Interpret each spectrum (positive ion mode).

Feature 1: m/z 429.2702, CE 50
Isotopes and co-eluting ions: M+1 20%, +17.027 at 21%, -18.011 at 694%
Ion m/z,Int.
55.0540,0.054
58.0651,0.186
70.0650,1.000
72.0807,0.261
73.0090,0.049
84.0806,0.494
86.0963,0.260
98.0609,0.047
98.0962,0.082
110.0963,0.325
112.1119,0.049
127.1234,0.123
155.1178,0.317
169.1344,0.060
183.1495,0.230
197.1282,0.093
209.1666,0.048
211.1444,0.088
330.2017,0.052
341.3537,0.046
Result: Ion C20H37N4O6+, likely [M+H]+ of C20H36N4O6; structure open. Likely class: Polypeptides. This scan alone may not settle the call. Confidence 0.89. Observed at 321 s.
Annotated peaks: m/z 330.2017 C15H28N3O5+ (C5H9NO lost); m/z 211.1444 C11H19N2O2+; m/z 197.1282 C10H17N2O2+; m/z 183.1495 C10H19N2O+; m/z 155.1178 C8H15N2O+; m/z 127.1234 C7H15N2+; m/z 112.1119 C7H14N+; m/z 110.0963 C7H12N+; m/z 98.0962 C6H12N+; m/z 98.0609 C5H8NO+; m/z 86.0963 C5H12N+; m/z 84.0806 C5H10N+; m/z 72.0807 C4H10N+; m/z 70.0650 C4H8N+; m/z 58.0651 C3H8N+; m/z 55.0540 C4H7+

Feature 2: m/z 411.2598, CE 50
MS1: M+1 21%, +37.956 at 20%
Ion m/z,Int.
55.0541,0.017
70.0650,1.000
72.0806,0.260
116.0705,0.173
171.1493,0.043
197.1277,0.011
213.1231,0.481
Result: [M+H]+ of C20H34N4O5; a weak lead is CC(C)C(N)C(=O)NC(C(=O)N1CCCC1C(=O)N1CCCC1C(=O)O)C(C)C or something close to it. Likely class: Polypeptides. Confidence 0.56. Observed at 322 s.
Chance of each structure for C20H34N4O5 [M+H]+: CC(C)C(N)C(=O)NC(C(=O)N1CCCC1C(=O)N1CCCC1C(=O)O)C(C)C, p=0.56; not listed, p=0.44
Annotated peaks: m/z 213.1231 C10H17N2O3+; m/z 171.1493 C9H19N2O+; m/z 116.0705 C5H10NO2+; m/z 72.0806 C4H10N+; m/z 70.0650 C4H8N+

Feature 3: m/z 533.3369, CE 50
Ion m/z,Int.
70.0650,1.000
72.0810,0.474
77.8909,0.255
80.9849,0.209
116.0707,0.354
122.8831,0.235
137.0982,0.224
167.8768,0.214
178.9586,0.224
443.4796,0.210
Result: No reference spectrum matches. Ranked ion formulas (unconfirmed): C33H45N2O4+ (41% of fragment height). Low-mass fragments fit 116.0707 C5H10NO2+, 72.0810 C4H10N+, 70.0650 C4H8N+. Commonly read as 70.0650 (proline immonium), though other structures fit. Observed at 322 s.

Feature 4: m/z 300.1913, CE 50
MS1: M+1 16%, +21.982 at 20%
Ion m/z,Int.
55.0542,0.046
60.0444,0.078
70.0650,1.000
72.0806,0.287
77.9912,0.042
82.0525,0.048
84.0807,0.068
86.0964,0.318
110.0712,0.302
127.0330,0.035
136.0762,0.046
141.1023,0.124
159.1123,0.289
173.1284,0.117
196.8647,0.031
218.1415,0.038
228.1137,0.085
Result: Tentative composition C14H26N3O4+. Confidence 0.79. Observed at 323 s.
Annotated peaks: m/z 173.1284 C8H17N2O2+; m/z 159.1123 C7H15N2O2+; m/z 141.1023 C7H13N2O+; m/z 136.0762 C8H10NO+; m/z 110.0712 C5H8N3+; m/z 86.0964 C5H12N+; m/z 84.0807 C5H10N+; m/z 72.0806 C4H10N+; m/z 70.0650 C4H8N+; m/z 60.0444 C2H6NO+; m/z 55.0542 C4H7+

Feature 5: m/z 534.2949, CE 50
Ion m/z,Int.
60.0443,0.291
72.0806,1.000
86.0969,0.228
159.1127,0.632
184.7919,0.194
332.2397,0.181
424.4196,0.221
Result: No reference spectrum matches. Ranked ion formulas (unconfirmed): C31H40N3O5+ (56% of fragment height); C23H44N5O7S+ (67% of fragment height). Low-mass fragments fit 159.1127 C7H15N2O2+, 72.0806 C4H10N+, 60.0443 C2H6NO+. The spectrum may be mixed. Observed at 322 s.

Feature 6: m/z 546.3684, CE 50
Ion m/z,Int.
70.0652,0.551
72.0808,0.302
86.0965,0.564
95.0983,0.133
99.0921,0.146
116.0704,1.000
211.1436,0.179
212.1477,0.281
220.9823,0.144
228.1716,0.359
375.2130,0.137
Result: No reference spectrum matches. Ranked ion formulas (unconfirmed): C34H48N3O3+ (67% of fragment height). Low-mass fragments fit 116.0704 C5H10NO2+, 86.0965 C5H12N+, 72.0808 C4H10N+, 70.0652 C4H8N+. Commonly read as 86.0965 (leucine or isoleucine immonium), 70.0652 (proline immonium), though other structures fit. The spectrum may be mixed. Observed at 322 s.

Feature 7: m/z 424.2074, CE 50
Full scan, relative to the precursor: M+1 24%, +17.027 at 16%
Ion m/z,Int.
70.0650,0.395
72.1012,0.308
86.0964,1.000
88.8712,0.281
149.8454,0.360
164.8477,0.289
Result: Tentative composition C20H30N3O7+. This scan alone may not settle the call. Confidence 0.81. Observed at 321 s.
Annotated peaks: m/z 86.0964 C5H12N+; m/z 70.0650 C4H8N+

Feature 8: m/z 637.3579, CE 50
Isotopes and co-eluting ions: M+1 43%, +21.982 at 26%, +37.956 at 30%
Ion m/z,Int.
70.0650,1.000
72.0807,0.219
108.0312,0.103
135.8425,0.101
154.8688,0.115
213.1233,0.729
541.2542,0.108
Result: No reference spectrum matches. Formula: undetermined. Low-mass fragments fit 72.0807 C4H10N+, 70.0650 C4H8N+. Commonly read as 70.0650 (proline immonium), though other structures fit. Observed at 319 s.

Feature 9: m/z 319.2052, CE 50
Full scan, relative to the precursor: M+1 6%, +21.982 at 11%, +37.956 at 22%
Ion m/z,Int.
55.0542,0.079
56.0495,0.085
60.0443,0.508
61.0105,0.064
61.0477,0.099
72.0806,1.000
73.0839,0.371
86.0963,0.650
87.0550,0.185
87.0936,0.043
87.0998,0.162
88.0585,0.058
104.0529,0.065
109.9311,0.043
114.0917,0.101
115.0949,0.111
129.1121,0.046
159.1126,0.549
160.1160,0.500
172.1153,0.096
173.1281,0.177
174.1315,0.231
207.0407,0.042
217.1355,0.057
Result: Ion C14H28N3O5+, likely [M+H]+ of C14H27N3O5; structure open. The selected precursor is its M+1 isotope peak. Confidence 0.90. Observed at 320 s.

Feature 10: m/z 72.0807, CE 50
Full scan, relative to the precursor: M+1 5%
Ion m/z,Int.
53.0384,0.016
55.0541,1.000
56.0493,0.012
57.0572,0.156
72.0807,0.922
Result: Ion formula C4H10N+; adduct and structure open. Possibly formed in the source. Confidence 1.00. Observed at 323 s.
Annotated peaks: m/z 72.0807 C4H10N+ (precursor); m/z 55.0541 C4H7+ (NH3 lost)

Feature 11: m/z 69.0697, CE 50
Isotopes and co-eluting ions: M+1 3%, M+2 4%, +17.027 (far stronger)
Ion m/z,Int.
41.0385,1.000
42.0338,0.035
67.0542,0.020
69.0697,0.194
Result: Ion formula C5H9+; adduct and structure open. Confidence 0.92. Observed at 323 s.
Chance of each structure for C5H10O [M+H-H2O]+: 2-methyl-3-buten-2-ol, C=CC(C)(C)O, p=0.16; 1-methylcyclobutan-1-ol, CC1(O)CCC1, p=0.03; not listed, p=0.81
Annotated peaks: m/z 69.0697 C5H9+ (precursor); m/z 41.0385 C3H5+ (C2H4 lost)

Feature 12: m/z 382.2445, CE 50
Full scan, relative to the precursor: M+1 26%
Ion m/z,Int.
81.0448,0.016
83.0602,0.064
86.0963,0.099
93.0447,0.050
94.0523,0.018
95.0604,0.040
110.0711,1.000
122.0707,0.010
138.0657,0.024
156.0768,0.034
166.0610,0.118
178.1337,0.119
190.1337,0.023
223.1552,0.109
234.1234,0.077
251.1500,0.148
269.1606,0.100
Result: [M+H]+ of C18H31N5O4; a weak lead is CCC(C)C(N)C(=O)NC(Cc1cnc[nH]1)C(=O)NC(CC(C)C)C(=O)O or something close to it. Likely class: Polypeptides. Confidence 0.53. Observed at 320 s.
Chance of each structure for C18H31N5O4 [M+H]+: CC(C)CC(N)C(=O)NC(Cc1cnc[nH]1)C(=O)NC(CC(C)C)C(=O)O, p=0.15; CCC(C)C(NC(=O)C(Cc1cnc[nH]1)NC(=O)C(N)CC(C)C)C(=O)O, p=0.09; CCC(C)C(N)C(=O)NC(Cc1cnc[nH]1)C(=O)NC(CC(C)C)C(=O)O, p=0.05; CCC(C)C(N)C(=O)NC(Cc1cnc[nH]1)C(=O)NC(C(=O)O)C(C)CC, p=0.04; not listed, p=0.67
Annotated peaks: m/z 269.1606 C12H21N4O3+; m/z 251.1500 C12H19N4O2+; m/z 234.1234 C12H16N3O2+; m/z 223.1552 C11H19N4O+; m/z 178.1337 C10H16N3+; m/z 166.0610 C7H8N3O2+; m/z 110.0711 C5H8N3+; m/z 95.0604 C5H7N2+; m/z 93.0447 C5H5N2+; m/z 86.0963 C5H12N+; m/z 83.0602 C4H7N2+

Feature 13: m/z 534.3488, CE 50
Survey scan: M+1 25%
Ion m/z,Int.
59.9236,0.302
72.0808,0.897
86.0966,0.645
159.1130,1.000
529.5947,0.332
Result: Tentative composition C24H48N5O8+. Confidence 0.51. Observed at 321 s.
Annotated peaks: m/z 159.1130 C7H15N2O2+; m/z 86.0966 C5H12N+; m/z 72.0808 C4H10N+

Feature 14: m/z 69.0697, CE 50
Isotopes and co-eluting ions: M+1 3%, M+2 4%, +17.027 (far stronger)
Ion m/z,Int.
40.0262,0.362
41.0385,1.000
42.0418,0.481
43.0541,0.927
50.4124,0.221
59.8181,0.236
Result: Tentative composition C5H9+. Confidence 0.82. Observed at 318 s.
Annotated peaks: m/z 43.0541 C3H7+ (C2H2 lost); m/z 41.0385 C3H5+ (C2H4 lost)

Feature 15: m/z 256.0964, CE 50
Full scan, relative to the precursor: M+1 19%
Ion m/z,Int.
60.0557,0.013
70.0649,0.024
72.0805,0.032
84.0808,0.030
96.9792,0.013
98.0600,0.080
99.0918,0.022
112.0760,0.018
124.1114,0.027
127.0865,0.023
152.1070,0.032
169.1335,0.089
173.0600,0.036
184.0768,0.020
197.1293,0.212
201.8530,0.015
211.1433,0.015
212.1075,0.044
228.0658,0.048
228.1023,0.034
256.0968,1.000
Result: Tentative composition C15H14NO3+. The call may need more than this one scan. Observed at 317 s.

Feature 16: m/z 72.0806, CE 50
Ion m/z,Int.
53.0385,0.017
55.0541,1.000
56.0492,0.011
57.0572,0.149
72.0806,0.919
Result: Ion formula C4H10N+; adduct and structure open. Possibly formed in the source. Confidence 1.00. Observed at 318 s.
Annotated peaks: m/z 72.0806 C4H10N+ (precursor); m/z 55.0541 C4H7+ (NH3 lost)

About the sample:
Species: Escherichia coli
Mass spectrometer: Thermo Orbitrap Exploris 240
Treatment: untreated growth control
Time: 4 h
Strain: clinical isolate
Material: culture supernatant
Project: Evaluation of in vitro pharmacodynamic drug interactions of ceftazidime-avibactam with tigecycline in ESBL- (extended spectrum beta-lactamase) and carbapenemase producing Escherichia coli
